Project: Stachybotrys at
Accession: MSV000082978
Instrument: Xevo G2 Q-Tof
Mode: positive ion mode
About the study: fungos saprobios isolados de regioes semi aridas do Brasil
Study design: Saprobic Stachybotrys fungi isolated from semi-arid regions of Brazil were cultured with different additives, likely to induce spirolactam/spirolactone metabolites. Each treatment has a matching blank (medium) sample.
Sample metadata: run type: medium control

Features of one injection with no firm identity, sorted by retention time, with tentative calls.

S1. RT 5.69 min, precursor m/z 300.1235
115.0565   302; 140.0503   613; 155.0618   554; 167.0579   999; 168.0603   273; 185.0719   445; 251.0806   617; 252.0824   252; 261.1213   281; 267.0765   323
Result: Tentative composition C15H19NNaO4+. This ion alone may not settle the call. Some main peaks are unassigned, so the spectrum may be mixed.

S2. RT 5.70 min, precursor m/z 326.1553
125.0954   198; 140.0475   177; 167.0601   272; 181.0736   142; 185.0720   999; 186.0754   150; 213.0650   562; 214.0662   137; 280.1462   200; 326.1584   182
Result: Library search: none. No confident formula. Losses from the precursor: CH2O2 to 280.1462.

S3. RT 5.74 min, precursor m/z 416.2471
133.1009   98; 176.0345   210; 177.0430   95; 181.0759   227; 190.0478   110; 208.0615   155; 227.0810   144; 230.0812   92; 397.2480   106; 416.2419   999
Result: Tentative composition C24H34NO5+. This scan alone may not settle the call.

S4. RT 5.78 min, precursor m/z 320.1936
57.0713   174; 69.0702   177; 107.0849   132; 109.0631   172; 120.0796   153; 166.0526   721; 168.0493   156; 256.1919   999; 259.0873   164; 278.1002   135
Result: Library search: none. No confident formula. By mass alone: 107.0849 C8H11+, 69.0702 C5H9+.

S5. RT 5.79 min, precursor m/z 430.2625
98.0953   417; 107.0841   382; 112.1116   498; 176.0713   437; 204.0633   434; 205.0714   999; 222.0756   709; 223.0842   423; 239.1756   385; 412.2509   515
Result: Tentative composition C25H36NO5+.

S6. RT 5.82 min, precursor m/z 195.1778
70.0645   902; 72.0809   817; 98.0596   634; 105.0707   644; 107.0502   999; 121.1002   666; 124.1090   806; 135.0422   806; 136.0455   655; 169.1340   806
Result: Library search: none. No confident formula.

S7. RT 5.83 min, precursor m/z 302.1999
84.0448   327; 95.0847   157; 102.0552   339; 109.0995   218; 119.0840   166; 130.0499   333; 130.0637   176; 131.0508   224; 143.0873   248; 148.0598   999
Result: [M+H]+ of C15H27NO5; a weak lead is Glu-C10:0, CCCCCCCCCC(=O)NC(CCC(=O)O)C(=O)O or something close to it.

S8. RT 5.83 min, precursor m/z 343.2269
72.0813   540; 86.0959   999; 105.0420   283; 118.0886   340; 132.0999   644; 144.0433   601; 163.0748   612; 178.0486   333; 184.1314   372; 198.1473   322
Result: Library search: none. No confident formula. By mass alone: 86.0959 C5H12N+, 72.0813 C4H10N+.

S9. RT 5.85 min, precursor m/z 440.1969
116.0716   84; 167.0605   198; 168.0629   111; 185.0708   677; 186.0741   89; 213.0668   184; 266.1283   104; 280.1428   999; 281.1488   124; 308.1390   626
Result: C22H26N5O5+; most likely C22H25N5O5 as [M+H]+. No structure assigned.
Structure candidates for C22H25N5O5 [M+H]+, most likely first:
- CC(C)CC(NC(=O)c1cc2c(cn1)[nH]c1ccccc12)C(=O)NC(CC(N)=O)C(=O)O (in silico) (0.18)
- something else (0.82)
Peak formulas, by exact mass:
- 308.1390 = C18H18N3O2+
- 280.1428 = C17H18N3O+
- 266.1283 = C16H16N3O+
- 213.0668 = C12H9N2O2+
- 185.0708 = C11H9N2O+
- 168.0629 = C6H8N4O2+•
- 167.0605 = C11H7N2+

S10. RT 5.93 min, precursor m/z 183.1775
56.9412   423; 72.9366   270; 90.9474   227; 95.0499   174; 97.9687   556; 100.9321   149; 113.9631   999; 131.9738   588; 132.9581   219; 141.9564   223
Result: Tentative composition C12H23O+. The call may need more than this one scan. Some main peaks are unassigned, so the spectrum may be mixed.

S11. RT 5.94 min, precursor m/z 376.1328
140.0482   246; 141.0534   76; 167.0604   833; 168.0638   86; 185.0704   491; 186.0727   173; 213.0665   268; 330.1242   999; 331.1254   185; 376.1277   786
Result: C21H18N3O4+; most likely C21H17N3O4 as [M+H]+. No structure assigned.
Peak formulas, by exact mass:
- 376.1277 = C21H18N3O4+ (precursor)
- 330.1242 = C20H16N3O2+
- 213.0665 = C12H9N2O2+
- 185.0704 = C11H9N2O+
- 167.0604 = C11H7N2+
- 140.0482 = C10H6N+

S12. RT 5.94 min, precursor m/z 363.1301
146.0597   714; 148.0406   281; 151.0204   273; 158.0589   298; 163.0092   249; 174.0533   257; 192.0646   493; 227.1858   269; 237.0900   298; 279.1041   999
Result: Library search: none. No confident formula.

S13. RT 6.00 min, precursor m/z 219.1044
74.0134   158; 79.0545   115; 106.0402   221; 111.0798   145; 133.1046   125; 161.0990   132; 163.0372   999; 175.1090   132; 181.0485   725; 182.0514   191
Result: Tentative composition C13H15O3+. Some main peaks are unassigned, so the spectrum may be mixed.

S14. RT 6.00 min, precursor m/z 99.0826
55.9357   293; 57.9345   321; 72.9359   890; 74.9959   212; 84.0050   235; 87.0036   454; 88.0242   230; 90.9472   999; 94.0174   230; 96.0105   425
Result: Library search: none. No confident formula.

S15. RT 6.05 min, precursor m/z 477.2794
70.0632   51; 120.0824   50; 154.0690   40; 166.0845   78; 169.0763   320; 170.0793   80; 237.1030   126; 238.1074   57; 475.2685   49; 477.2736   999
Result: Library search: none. No confident formula.
